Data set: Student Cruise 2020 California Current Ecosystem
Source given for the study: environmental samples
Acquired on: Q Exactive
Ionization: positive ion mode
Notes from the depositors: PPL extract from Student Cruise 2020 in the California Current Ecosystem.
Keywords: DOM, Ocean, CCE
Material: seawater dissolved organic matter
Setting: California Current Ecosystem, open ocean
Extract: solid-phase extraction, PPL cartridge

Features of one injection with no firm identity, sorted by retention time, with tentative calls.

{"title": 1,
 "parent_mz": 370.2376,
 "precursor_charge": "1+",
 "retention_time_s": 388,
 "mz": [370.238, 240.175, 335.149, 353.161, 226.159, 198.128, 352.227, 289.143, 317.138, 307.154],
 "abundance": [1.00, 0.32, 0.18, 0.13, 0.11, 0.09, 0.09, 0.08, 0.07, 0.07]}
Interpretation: C23H32NO3+; most likely C23H31NO3 as [M+H]+. No structure assigned.

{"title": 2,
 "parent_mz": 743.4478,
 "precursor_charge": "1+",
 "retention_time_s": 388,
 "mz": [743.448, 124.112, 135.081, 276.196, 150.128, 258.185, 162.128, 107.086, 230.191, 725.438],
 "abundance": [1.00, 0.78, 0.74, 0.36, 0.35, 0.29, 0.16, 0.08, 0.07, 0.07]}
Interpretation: Candidate ion formulas, none certain: C41H63N2O10+ (score 0.53, explains 95%). The first would be C41H62N2O10 as [M+H]+. Assuming C41H63N2O10+: fragments: 725.438 C41H61N2O9+, 276.196 C17H26NO2+, 258.185 C17H24NO+, 230.191 C16H24N+, 162.128 C11H16N+, 150.128 C10H16N+, 135.081 C9H11O+, 124.112 C8H14N+, 107.086 C8H11+. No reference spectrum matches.

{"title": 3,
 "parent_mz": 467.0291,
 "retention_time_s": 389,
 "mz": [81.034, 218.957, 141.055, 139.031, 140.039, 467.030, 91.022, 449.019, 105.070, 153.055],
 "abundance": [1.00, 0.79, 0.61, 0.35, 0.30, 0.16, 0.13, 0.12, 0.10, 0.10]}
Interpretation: By mass alone: 153.055 C8H9O3+, 141.055 C7H9O3+, 105.070 C8H9+, 81.034 C5H5O+. No confident formula. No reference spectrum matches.

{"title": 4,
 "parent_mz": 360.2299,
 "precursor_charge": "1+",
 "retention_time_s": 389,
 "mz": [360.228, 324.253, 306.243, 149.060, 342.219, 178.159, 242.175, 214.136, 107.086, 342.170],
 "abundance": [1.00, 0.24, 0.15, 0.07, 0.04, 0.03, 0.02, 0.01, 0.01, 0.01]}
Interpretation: Precursor loses H2O to 342.219, HCl to 324.253. By mass alone: 107.086 C8H11+. No confident formula. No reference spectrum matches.

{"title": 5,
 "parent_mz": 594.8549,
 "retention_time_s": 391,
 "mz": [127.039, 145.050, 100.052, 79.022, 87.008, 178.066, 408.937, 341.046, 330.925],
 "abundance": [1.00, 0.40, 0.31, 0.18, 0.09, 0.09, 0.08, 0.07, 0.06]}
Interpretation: By mass alone: 127.039 C6H7O3+, 87.008 C3H3O3+. No confident formula. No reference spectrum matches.

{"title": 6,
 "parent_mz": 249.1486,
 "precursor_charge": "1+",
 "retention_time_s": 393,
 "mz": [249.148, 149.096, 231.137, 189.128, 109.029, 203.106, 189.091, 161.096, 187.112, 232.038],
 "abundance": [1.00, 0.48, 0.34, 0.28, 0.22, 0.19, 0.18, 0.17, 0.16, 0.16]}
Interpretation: Precursor loses C2H4O2 to 189.128. By mass alone: 149.096 C10H13O+, 109.029 C6H5O2+. No confident formula. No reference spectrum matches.

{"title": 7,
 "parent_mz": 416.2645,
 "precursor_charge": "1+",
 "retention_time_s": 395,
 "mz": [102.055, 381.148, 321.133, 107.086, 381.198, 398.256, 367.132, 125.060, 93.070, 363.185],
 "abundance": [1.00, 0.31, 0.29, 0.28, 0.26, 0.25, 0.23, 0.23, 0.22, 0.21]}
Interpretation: Precursor loses H2O to 398.256. By mass alone: 125.060 C7H9O2+, 107.086 C8H11+, 102.055 C4H8NO2+, 93.070 C7H9+. No confident formula. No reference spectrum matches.

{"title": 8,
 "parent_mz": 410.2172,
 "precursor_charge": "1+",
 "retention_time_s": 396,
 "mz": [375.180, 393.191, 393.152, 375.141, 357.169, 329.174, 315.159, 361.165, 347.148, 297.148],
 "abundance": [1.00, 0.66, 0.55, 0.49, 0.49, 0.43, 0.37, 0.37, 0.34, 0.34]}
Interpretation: Precursor loses NH3 to 393.191. No confident formula. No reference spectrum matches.

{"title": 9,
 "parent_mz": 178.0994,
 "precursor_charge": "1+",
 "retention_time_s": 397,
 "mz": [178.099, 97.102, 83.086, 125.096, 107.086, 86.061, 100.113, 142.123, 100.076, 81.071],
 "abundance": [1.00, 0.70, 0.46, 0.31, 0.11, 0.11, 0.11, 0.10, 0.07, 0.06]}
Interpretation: Tentatively 8-chlorooctanamide, NC(=O)CCCCCCCCl (C8H16ClNO, [M+H]+). Class: Fatty Acyls.
Candidates for C8H16ClNO [M+H]+, with the chance of each: 8-chlorooctanamide, NC(=O)CCCCCCCCl: 64% | not listed: 36%
Peaks: 178.099 precursor | 142.123 C8H16NO+ (loss of HCl) | 100.113 C6H14N+ (loss of C2H3ClO) | 100.076 C5H10NO+ (loss of C3H7Cl) | 97.102 C7H13+ (loss of CH4ClNO) | 86.061 C4H8NO+ (loss of C4H9Cl) | 83.086 C6H11+ (loss of C2H6ClNO) | 81.071 C6H9+ (loss of C2H8ClNO)

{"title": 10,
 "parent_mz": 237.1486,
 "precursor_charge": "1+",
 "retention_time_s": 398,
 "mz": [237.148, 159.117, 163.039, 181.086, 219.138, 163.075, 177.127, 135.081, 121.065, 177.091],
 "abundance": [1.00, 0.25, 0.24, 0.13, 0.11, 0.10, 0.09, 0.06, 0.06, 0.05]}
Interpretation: C14H21O3+; most likely C14H20O3 as [M+H]+. No structure assigned.
Peaks: 237.148 precursor | 219.138 C14H19O2+ (loss of H2O) | 181.086 C10H13O3+ (loss of C4H8) | 177.127 C12H17O+ (loss of C2H4O2) | 177.091 C11H13O2+ (loss of C3H8O) | 163.075 C10H11O2+ (loss of C4H10O) | 159.117 C12H15+ (loss of C2H6O3) | 135.081 C9H11O+ | 121.065 C8H9O+

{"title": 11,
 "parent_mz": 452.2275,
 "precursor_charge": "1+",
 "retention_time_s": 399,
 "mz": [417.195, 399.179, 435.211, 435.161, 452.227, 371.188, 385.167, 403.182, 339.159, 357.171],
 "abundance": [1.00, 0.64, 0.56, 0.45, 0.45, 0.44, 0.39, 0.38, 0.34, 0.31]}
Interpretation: C23H34NO8+; most likely C23H30O8 as [M+NH4]+. No structure assigned. A better scan would help confirm this.
Peaks: 452.227 precursor | 385.167 C22H25O6+ (loss of CH9NO2) | 357.171 C21H25O5+ (loss of C2H9NO3) | 339.159 C21H23O4+

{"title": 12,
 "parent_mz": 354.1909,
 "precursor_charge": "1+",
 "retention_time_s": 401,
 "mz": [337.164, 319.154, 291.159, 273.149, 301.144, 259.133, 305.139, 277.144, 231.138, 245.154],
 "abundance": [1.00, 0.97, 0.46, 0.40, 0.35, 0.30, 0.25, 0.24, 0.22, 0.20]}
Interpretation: C18H28NO6+; most likely C18H24O6 as [M+NH4]+. No structure assigned.
Peaks: 319.154 C18H23O5+ (loss of H2O + NH3) | 305.139 C17H21O5+ (loss of CH7NO) | 301.144 C18H21O4+ (loss of 2 H2O + NH3) | 291.159 C17H23O4+ (loss of CH5NO2) | 277.144 C16H21O4+ (loss of C2H7NO2) | 273.149 C17H21O3+ (loss of CH7NO3) | 259.133 C16H19O3+ (loss of C2H9NO3) | 245.154 C16H21O2+ | 231.138 C15H19O2+

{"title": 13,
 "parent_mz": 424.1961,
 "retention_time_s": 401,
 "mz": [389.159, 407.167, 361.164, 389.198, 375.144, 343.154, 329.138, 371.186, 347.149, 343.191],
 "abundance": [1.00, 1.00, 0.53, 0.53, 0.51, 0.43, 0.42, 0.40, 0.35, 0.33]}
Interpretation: C21H30NO8+; most likely C21H26O8 as [M+NH4]+. No structure assigned.

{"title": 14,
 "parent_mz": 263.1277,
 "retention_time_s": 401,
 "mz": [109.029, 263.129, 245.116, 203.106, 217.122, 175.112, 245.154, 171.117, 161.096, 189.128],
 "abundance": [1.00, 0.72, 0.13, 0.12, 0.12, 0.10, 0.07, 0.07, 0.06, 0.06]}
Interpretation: C15H19O4+; most likely C15H18O4 as [M+H]+. No structure assigned.
Peaks: 263.129 precursor | 189.128 C13H17O+ (loss of C2H2O3) | 175.112 C12H15O+ (loss of C3H4O3) | 171.117 C13H15+ (loss of C2H4O4) | 161.096 C11H13O+ | 109.029 C6H5O2+

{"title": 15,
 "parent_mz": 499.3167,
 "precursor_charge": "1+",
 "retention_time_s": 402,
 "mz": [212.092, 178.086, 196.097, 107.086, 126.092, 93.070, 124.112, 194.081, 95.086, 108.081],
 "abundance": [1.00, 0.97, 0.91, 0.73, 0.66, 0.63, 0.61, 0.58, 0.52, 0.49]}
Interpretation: Candidate ion formulas, none certain: C29H43N2O5+ (score 0.67, explains 100%). Assuming C29H43N2O5+: peaks explained: 212.092 C10H14NO4+, 196.097 C10H14NO3+, 194.081 C10H12NO3+, 178.086 C10H12NO2+, 126.092 C7H12NO+, 124.112 C8H14N+, 108.081 C7H10N+, 107.086 C8H11+, 95.086 C7H11+, 93.070 C7H9+. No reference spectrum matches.
